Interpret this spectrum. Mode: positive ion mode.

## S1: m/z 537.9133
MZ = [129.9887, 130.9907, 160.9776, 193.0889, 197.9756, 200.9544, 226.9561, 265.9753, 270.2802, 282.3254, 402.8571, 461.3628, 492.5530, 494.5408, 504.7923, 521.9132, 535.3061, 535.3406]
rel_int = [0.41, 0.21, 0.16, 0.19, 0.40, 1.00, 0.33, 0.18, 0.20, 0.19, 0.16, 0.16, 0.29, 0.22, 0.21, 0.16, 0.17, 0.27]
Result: Likely inorganic or metal-containing ion. Confidence 0.65. Retention time: 650 s.

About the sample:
Sample origin: Homo sapiens
Acquired on: maXis
Study design: Mucus samples from cystic fibrosis patients (paired lung and sinus), non-CF sinusitis patients and healthy controls were profiled by LC-MS/MS. The design allows comparing sample site (lung vs sinus) within patients.
Preparation in this study: Mucus samples analysed by UPLC-MS/MS on a maXis QTOF instrument.
Material: sinus mucus
Project: CF sinusitis samples
